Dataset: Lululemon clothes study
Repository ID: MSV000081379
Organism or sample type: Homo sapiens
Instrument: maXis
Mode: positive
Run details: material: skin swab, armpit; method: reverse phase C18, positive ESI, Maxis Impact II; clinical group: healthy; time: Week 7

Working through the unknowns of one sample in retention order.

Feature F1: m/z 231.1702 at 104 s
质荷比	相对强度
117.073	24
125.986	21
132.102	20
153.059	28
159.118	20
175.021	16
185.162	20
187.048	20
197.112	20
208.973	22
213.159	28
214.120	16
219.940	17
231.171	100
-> Best ion formula, uncertain: C11H23N2O3+. This scan alone may not settle the call.

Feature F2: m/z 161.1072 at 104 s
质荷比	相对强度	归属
84.963	12
84.994	11
102.969	7
115.042	9
117.072	6
120.985	9
125.982	10
143.996	11
144.080	100	C10H10N+ loss of NH3
144.192	3
145.084	10
148.973	6
161.108	10	C10H13N2+ (precursor)
-> Likely formula C10H12N2 ([M+H]+, ion C10H13N2+). Estimated probability 0.89.
Candidates for C10H12N2 [M+H]+, with the chance of each: Tryptamine, NCCc1c[nH]c2ccccc12: 21% | Anatabine, C1=CCC(c2cccnc2)NC1: 8% | 2H-quinolizin-1-ylmethanamine, NCC1=C2C=CC=CN2C=CC1: 4% | something else: 67%

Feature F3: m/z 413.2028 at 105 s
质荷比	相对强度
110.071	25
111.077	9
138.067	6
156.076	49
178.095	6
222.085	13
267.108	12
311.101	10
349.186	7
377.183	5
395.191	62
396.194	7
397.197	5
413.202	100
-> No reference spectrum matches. Ranked ion formulas (unconfirmed): C18H29N4O7+, score 0.22. Losses from the precursor: H2O to 395.191, CH2O2 + H2O to 349.186.

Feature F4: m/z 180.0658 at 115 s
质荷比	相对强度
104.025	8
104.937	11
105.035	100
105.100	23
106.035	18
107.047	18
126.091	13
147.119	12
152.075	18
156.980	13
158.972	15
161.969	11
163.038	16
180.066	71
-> Best ion formula, uncertain: C9H10NO3+.

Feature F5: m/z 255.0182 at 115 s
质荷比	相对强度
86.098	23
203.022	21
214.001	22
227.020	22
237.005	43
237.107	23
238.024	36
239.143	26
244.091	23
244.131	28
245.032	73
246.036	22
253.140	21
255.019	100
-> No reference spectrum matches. No formula scored well.

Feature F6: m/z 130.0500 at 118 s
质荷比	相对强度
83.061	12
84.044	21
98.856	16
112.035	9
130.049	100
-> Likely formula C5H7NO3 ([M+H]+, ion C5H8NO3+).

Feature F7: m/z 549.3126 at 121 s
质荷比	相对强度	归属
111.080	15	C7H11O+
128.107	13	C7H14NO+
129.068	25	C5H9N2O2+
148.082	9
225.056	12	C14H9O3+
257.150	91	C12H21N2O4+
257.243	9
258.149	17	C16H20NO2+
275.161	100
276.134	11	C14H18N3O3+
276.168	12
279.139	9	C19H19O2+
297.139	16
313.099	10	C8H17N4O9+
-> The ion is C24H45N4O10+. This scan alone may not settle the call. Estimated probability 0.93.

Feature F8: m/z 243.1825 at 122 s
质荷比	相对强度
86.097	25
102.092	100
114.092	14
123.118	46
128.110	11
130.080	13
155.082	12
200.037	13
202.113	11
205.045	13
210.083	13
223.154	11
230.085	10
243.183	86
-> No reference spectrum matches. No formula scored well. Small ions: 123.118 C9H15+, 86.097 C5H12N+.

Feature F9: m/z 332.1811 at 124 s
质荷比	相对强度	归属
84.064	13
85.046	13
128.108	22	C7H14NO+
129.067	24	C5H9N2O2+
129.146	13
143.094	13
186.087	26	C7H12N3O3+
211.146	17	C11H19N2O2+
239.139	100	C12H19N2O3+ loss of C2H7NO3
239.252	16
240.136	25	C11H18N3O3+ loss of C3H8O3
255.070	16
258.148	14
314.169	24	C14H24N3O5+ loss of H2O
-> Best ion formula, uncertain: C14H26N3O6+. Estimated probability 0.52.

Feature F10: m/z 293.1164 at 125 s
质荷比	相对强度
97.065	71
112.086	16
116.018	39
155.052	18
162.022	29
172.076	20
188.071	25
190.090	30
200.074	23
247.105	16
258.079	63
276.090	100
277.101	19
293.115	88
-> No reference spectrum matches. No formula scored well. Losses from the precursor: NH3 to 276.090, H2O + NH3 to 258.079.

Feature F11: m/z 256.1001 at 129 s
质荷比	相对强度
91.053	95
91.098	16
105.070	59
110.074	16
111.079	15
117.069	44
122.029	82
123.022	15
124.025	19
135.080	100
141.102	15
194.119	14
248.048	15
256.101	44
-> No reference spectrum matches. Ranked ion formulas (unconfirmed): C12H18NO3S+, score 0.55. The first would be C12H17NO3S as [M+H]+. Under C12H18NO3S+: assigned ions: 194.119 C11H16NO2+, 135.080 C9H11O+, 122.029 C3H8NO2S+, 117.069 C9H9+, 111.079 C7H11O+, 105.070 C8H9+, 91.053 C7H7+.

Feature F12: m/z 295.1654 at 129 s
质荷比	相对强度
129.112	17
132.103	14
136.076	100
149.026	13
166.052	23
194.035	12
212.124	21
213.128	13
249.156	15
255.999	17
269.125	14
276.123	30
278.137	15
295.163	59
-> Best ion formula, uncertain: C15H23N2O4+.

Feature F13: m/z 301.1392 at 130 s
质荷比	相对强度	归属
84.072	6
85.064	8	C5H9O+
101.073	12	C4H9N2O+
127.075	20	C7H11O2+
129.066	38	C5H9N2O2+
130.050	28	C5H8NO3+
137.059	14	C8H9O2+
147.076	100	C5H11N2O3+
148.081	13
155.071	23	C8H11O3+
157.132	5	C8H17N2O+
263.914	7
283.126	7	C13H19N2O5+ loss of H2O
284.113	6	C13H18NO6+ loss of NH3
-> Likely formula C13H20N2O6 ([M+H]+, ion C13H21N2O6+). Likely class: Carboxylic acids and derivatives. Estimated probability 0.81.

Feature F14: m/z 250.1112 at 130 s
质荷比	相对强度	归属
104.986	12
105.069	14	C8H9+
111.074	14
111.102	13
122.028	86	C3H8NO2S+
127.073	16
129.093	45	C7H13O2+
205.085	16
214.123	13
224.008	13
233.085	28	C10H17O4S+ loss of NH3
234.112	24
244.934	13
250.110	100	C10H20NO4S+ (precursor)
-> Best ion formula, uncertain: C10H20NO4S+. Likely class: Carboxylic acids and derivatives. Estimated probability 0.54.

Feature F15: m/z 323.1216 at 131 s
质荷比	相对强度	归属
109.100	15
123.057	14
144.013	13
151.045	14
169.061	21
179.033	15
201.044	16
205.099	13	C11H13N2O2+
249.975	15
279.132	14	C12H20N2NaO4+ loss of CO2
285.002	14
289.003	13
304.001	18
323.118	100	C13H20N2NaO6+ (precursor)
-> Likely formula C13H20N2O6 ([M+Na]+, ion C13H20N2NaO6+). This ion alone may not settle the call. Estimated probability 0.75.

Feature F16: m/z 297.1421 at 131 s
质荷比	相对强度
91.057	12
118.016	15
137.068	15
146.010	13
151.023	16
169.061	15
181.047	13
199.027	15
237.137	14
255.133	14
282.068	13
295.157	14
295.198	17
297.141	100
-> Best ion formula, uncertain: C12H22N2NaO5+. This scan alone may not settle the call.

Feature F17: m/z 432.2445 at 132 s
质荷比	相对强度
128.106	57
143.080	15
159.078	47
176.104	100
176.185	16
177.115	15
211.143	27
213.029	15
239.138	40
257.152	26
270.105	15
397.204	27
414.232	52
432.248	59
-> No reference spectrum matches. No formula scored well. Losses from the precursor: H2O to 414.232, H2O + NH3 to 397.204.

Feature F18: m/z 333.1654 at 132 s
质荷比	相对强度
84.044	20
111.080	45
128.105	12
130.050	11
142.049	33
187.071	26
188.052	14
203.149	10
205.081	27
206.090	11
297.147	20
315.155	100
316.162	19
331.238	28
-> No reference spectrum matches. No formula scored well. Losses from the precursor: H2O to 315.155, 2 H2O to 297.147.

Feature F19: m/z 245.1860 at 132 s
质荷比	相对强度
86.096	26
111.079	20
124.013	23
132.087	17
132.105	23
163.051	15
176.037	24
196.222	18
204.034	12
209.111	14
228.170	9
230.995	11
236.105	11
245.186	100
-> Best ion formula, uncertain: C12H25N2O3+. This scan alone may not settle the call.

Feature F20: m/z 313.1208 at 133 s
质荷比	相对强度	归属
91.051	42	C2H7N2O2+
91.064	30
102.090	61	C5H12NO+
105.070	83	C8H9+
116.018	35	C4H6NOS+
130.057	34
134.025	36
142.047	35
162.020	69
179.047	100
201.029	36
235.010	32
241.103	34	C11H17N2O2S+ loss of C3H4O2
313.123	50	C14H21N2O4S+ (precursor)
-> Likely formula C14H20N2O4S ([M+H]+, ion C14H21N2O4S+). Likely class: Carboxylic acids and derivatives. This scan alone may not settle the call. Estimated probability 0.91.

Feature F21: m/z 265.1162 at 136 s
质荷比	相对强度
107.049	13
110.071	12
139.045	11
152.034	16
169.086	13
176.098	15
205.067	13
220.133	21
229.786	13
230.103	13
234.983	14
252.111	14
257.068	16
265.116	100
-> Best ion formula, uncertain: C13H17N2O4+. This scan alone may not settle the call.

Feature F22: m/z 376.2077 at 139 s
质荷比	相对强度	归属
111.082	13	C7H11O+
120.064	9	C4H10NO3+
128.106	46	C7H14NO+
129.066	10	C5H9N2O2+
171.076	19	C7H11N2O3+
213.085	12
231.098	10	C9H15N2O5+
239.140	100	C12H19N2O3+
240.143	22
257.150	38	C12H21N2O4+
340.185	21	C16H26N3O5+ loss of 2 H2O
341.174	10	C16H25N2O6+ loss of H2O + NH3
358.197	27	C16H28N3O6+ loss of H2O
359.186	23
-> Best ion formula, uncertain: C16H30N3O7+. Estimated probability 0.57.

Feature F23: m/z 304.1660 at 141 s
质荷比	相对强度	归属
116.070	19	C5H10NO2+
156.075	19	C6H10N3O2+
159.092	100	C10H11N2+
160.089	34
170.061	22	C11H8NO+
188.071	55	C11H10NO2+
197.076	21
205.097	55	C11H13N2O2+ loss of C5H9NO
206.095	18	C15H12N+ loss of CH10N2O3
219.150	22	C13H19N2O+ loss of C3H3NO2
225.148	22
287.139	38	C16H19N2O3+ loss of NH3
288.090	20
304.166	78	C16H22N3O3+ (precursor)
-> [M+H]+ of C16H21N3O3; probably Val-trp, CC(C)C(N)C(=O)NC(Cc1c[nH]c2ccccc12)C(=O)O or a near isomer. Estimated probability 0.74.
Candidates for C16H21N3O3 [M+H]+, with the chance of each: Val-trp, CC(C)C(N)C(=O)NC(Cc1c[nH]c2ccccc12)C(=O)O: 31% | tryptophylvaline, CC(C)C(NC(=O)C(N)Cc1c[nH]c2ccccc12)C(=O)O: 10% | 2-(2-aminopentanoylamino)-3-(1H-indol-3-yl)propanoic acid, CCCC(N)C(=O)NC(Cc1c[nH]c2ccccc12)C(=O)O: 7% | something else: 52%

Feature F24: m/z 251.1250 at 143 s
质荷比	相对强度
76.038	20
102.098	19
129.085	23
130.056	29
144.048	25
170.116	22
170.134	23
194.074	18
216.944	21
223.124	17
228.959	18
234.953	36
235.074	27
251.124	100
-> Best ion formula, uncertain: C12H20NaO4+. This scan alone may not settle the call. Much of the strong signal is not assigned to this ion.

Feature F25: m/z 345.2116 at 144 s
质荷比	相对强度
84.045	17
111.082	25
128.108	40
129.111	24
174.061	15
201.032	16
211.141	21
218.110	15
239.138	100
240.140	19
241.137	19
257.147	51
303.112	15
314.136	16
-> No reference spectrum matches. No formula scored well. Small ions: 84.045 C4H6NO+.

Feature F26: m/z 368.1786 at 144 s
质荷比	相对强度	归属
86.096	10	C5H12N+
110.069	10	C3H9N3Na+
123.053	11	C4H8N2NaO+
167.116	10
169.062	13
169.084	12
182.003	10
279.132	21
282.100	12
297.142	27
300.321	12
349.143	10
359.152	10
368.178	100	C15H27N3NaO6+ (precursor)
-> Best ion formula, uncertain: C15H27N3NaO6+. This ion alone may not settle the call. Estimated probability 0.66.

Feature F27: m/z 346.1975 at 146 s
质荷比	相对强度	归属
102.056	12	C4H8NO2+
128.106	17	C7H14NO+
129.067	13	C5H9N2O2+
171.071	12
176.106	10	C11H14NO+
200.108	13	C13H14NO+
211.144	16	C11H19N2O2+
239.137	100	C12H19N2O3+
240.141	16
257.152	37
269.145	11
276.076	10
328.184	11	C15H26N3O5+ loss of H2O
346.196	13	C15H28N3O6+ (precursor)
-> Best ion formula, uncertain: C15H28N3O6+. This scan alone may not settle the call. Estimated probability 0.74.

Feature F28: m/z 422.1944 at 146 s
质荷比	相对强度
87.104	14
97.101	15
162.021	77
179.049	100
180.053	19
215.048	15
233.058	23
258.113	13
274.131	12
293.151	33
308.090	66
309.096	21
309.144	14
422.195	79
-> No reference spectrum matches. Ranked ion formulas (unconfirmed): C18H33NO8P+, score 0.10. Losses from the precursor: C5H7NO3 to 293.151. Small ions: 97.101 C7H13+.

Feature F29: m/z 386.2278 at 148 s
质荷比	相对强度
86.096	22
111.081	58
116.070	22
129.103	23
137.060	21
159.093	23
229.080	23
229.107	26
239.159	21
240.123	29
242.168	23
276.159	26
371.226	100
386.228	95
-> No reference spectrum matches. No formula scored well. Small ions: 116.070 C5H10NO2+, 86.096 C5H12N+.
